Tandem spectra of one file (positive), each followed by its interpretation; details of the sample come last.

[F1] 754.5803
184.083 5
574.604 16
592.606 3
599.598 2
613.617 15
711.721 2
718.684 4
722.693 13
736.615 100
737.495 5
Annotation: Ion formula probably C43H80NO9+. Another ion of the same compound would help confirm this. Much of the strong signal is not assigned to this ion. Retention 19.9 min.

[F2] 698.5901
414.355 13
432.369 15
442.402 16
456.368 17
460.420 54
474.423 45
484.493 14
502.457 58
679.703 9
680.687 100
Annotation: The ion is C41H80NO7+. This scan alone may not settle the call. Retention 20.5 min.

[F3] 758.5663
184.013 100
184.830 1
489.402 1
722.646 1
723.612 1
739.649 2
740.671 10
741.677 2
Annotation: Ion formula probably C42H81NO8P+. Likely class: Glycerophospholipids. Retention 19.8 min.

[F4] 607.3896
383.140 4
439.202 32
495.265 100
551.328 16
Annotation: C38H56O4P+; most likely C38H55O4P as [M+H]+. No structure assigned. Likely class: Organic phosphoric acids and derivatives. Retention 19.4 min.
Assigned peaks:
  m/z 551.328 C34H48O4P+ (loss of C4H8)
  m/z 495.265 C30H40O4P+
  m/z 439.202 C26H32O4P+
  m/z 383.140 C22H24O4P+
Structure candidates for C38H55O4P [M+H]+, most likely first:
  CC(C)(C)c1ccc(OP(=O)(Oc2ccc(C(C)(C)C)cc2C(C)(C)C)Oc2ccc(C(C)(C)C)cc2C(C)(C)C)cc1 (in silico) (0.16)
  (2-tert-butylphenyl) bis(2,4-ditert-butylphenyl) phosphate, CC(C)(C)c1ccc(OP(=O)(Oc2ccccc2C(C)(C)C)Oc2ccc(C(C)(C)C)cc2C(C)(C)C)c(C(C)(C)C)c1 (0.04)
  not listed (0.80)

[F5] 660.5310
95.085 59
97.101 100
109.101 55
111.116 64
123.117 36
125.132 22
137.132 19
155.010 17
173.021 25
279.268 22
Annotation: Ion formula probably C37H75NO6P+. Likely class: Glycerophospholipids. Retention 20.2 min.
Assigned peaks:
  m/z 279.268 C19H35O+
  m/z 173.021 C3H10O6P+
  m/z 155.010 C3H8O5P+
  m/z 137.132 C10H17+
  m/z 125.132 C9H17+
  m/z 123.117 C9H15+
  m/z 111.116 C8H15+
  m/z 109.101 C8H13+
  m/z 97.101 C7H13+
  m/z 95.085 C7H11+

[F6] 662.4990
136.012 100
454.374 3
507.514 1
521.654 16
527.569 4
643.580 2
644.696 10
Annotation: Likely inorganic or metal-containing ion. This scan alone may not settle the call. Retention 19.8 min.

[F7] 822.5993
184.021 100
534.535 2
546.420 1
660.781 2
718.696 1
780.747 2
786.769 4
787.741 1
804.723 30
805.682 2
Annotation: Ion formula probably C47H85NO8P+. Retention 20.1 min.

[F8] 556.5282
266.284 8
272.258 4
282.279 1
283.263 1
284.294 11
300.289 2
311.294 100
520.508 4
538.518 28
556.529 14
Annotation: C34H70NO4+; most likely C34H69NO4 as [M+H]+. No structure assigned. Likely class: Sphingolipids. Retention 20.3 min.
Assigned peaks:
  m/z 556.529 C34H70NO4+ precursor
  m/z 538.518 C34H68NO3+ (loss of H2O)
  m/z 520.508 C34H66NO2+ (loss of 2 H2O)
  m/z 311.294 C20H39O2+
  m/z 284.294 C18H38NO+
  m/z 272.258 C16H34NO2+
  m/z 266.284 C18H36N+

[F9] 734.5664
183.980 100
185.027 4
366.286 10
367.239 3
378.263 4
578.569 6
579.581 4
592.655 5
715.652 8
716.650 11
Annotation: The ion is C40H81NO8P+. This scan alone may not settle the call. Retention 20.7 min.

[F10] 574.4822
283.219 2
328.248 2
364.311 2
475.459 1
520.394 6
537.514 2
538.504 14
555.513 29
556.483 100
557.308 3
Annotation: Ion formula probably C36H64NO4+. This scan alone may not settle the call. Much of the strong signal is not assigned to this ion. Retention 19.4 min.

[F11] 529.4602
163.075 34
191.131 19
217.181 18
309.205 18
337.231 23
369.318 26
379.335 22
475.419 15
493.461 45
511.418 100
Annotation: The ion is C35H61O3+. This scan alone may not settle the call. Much of the strong signal is not assigned to this ion. Retention 19.8 min.

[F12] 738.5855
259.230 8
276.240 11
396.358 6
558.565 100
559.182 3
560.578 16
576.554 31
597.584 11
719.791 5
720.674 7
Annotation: The ion is C43H80NO8+. This scan alone may not settle the call. Retention 20.6 min.

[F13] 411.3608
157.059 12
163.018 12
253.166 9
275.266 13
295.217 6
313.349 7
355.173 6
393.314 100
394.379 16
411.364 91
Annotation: Ion formula probably C29H47O+. This scan alone may not settle the call. Much of the strong signal is not assigned to this ion. Retention 20.2 min.

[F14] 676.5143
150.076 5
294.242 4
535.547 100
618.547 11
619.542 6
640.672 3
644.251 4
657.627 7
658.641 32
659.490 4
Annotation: Likely inorganic or metal-containing ion. This scan alone may not settle the call. Retention 20.3 min.

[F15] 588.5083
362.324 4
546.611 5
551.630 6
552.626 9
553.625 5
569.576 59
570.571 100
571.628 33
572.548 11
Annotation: Likely inorganic or metal-containing ion. This scan alone may not settle the call. Retention 20.1 min.

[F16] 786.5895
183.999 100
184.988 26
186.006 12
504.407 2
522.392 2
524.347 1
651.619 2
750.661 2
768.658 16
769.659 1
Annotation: Ion formula probably C44H83NO8P+. The selected precursor is its M+2 isotope peak. Retention 19.7 min.

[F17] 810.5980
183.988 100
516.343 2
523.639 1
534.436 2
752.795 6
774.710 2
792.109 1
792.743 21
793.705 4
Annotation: Ion formula probably C46H85NO8P+. Retention 20.6 min.

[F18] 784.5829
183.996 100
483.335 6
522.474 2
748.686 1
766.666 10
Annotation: Ion formula probably C44H83NO8P+. This scan alone may not settle the call. Retention 19.6 min.

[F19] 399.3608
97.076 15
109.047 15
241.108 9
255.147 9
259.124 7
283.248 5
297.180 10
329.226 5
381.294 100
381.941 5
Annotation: The ion is C28H47O+. This scan alone may not settle the call. Much of the strong signal is not assigned to this ion. Retention 19.5 min.

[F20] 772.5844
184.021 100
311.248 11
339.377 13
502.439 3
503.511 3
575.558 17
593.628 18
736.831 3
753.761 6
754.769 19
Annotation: Ion formula probably C43H83NO8P+. This scan alone may not settle the call. Retention 20.7 min.

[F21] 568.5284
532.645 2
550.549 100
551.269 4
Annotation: Ion formula probably C35H70NO4+. Much of the strong signal is not assigned to this ion. Retention 19.8 min.

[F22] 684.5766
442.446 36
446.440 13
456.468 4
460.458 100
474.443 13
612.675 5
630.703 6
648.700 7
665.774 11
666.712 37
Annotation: The ion is C40H78NO7+. This scan alone may not settle the call. Retention 19.7 min.

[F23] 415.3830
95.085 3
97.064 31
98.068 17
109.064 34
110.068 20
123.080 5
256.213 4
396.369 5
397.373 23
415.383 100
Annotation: Ion formula probably C29H49O+. The selected precursor is its M+2 isotope peak. Retention 20.3 min.

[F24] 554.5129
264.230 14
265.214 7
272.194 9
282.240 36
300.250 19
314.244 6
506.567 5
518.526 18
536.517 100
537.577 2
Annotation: Ion formula probably C34H68NO4+. Much of the strong signal is not assigned to this ion. Retention 19.4 min.

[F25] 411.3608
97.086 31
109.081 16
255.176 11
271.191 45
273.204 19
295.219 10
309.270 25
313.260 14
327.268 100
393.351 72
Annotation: C29H47O+; most likely C29H46O as [M+H]+. No structure assigned. Retention 19.5 min.
Assigned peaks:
  m/z 393.351 C29H45+ (loss of H2O)
  m/z 327.268 C23H35O+ (loss of C6H12)
Structure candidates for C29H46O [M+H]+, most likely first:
  4alpha-methyl-5alpha-ergosta-8,14,24(28)-trien-3beta-ol, C=C(CCC(C)C1CC=C2C3=C(CCC21C)C1(C)CCC(O)C(C)C1CC3)C(C)C (0.22)
  4,4-Dimethylcholesta-8,14,24-trienol, CC(C)=CCCC(C)C1CC=C2C3=C(CCC21C)C1(C)CCC(O)C(C)(C)C1CC3 (0.13)
  not listed (0.65)

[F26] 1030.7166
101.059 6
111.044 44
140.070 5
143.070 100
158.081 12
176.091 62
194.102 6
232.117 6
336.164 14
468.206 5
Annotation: Small ions: 158.081 C7H12NO3+, 143.070 C7H11O3+, 140.070 C7H10NO2+, 111.044 C6H7O2+, 101.059 C5H9O2+. Retention 19.5 min.

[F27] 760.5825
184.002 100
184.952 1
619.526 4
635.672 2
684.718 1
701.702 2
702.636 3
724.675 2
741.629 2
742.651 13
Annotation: The ion is C42H83NO8P+. Retention 20.2 min.

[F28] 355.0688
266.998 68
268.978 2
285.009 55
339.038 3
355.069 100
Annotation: Likely siloxane background ion. Retention 20.8 min.

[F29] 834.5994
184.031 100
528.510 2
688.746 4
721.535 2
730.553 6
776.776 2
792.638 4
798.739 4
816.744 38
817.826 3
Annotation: A weak lead: PC 40:6, C48H84NO8P, [M+H]+. This scan alone may not settle the call. Retention 19.6 min.
Assigned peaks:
  m/z 730.553 C44H77NO5P+

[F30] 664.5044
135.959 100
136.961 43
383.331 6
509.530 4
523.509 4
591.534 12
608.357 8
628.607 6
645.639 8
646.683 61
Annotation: Likely inorganic or metal-containing ion. Retention 19.7 min.

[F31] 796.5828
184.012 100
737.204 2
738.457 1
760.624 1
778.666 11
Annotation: Ion formula probably C45H83NO8P+. Likely class: Glycerophospholipids. Retention 19.8 min.

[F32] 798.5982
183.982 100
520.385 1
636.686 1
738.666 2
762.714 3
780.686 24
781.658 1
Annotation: Ion formula probably C45H85NO8P+. Much of the strong signal is not assigned to this ion. Retention 20.8 min.

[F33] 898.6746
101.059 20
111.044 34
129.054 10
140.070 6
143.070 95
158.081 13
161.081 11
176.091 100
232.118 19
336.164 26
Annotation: Small ions: 161.081 C7H13O4+, 158.081 C7H12NO3+, 143.070 C7H11O3+, 140.070 C7H10NO2+, 129.054 C6H9O3+, 111.044 C6H7O2+, 101.059 C5H9O2+. Retention 20.5 min.

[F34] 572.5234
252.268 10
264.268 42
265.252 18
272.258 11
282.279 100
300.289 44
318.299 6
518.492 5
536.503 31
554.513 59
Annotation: A weak lead: Cer 34:0;O4, C34H69NO5, [M+H]+. Retention 19.5 min.
Assigned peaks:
  m/z 554.513 C34H68NO4+ (loss of H2O)
  m/z 536.503 C34H66NO3+ (loss of 2 H2O)
  m/z 518.492 C34H64NO2+ (loss of 3 H2O)
  m/z 318.299 C18H40NO3+
  m/z 300.289 C18H38NO2+
  m/z 282.279 C18H36NO+
  m/z 272.258 C16H34NO2+
  m/z 265.252 C18H33O+
  m/z 264.268 C18H34N+
  m/z 252.268 C17H34N+

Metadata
Source given for the study: soil microbial community
Instrument: LTQ Orbitrap Velos Pro
Study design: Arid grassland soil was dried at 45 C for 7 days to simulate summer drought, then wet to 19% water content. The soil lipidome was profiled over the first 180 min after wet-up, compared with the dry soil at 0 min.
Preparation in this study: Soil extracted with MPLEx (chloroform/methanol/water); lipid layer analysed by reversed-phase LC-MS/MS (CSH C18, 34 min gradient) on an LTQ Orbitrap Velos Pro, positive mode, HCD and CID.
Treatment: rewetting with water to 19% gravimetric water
Material: arid grassland soil
Method: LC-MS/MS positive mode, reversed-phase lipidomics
Time: 30 min after wet-up
Title: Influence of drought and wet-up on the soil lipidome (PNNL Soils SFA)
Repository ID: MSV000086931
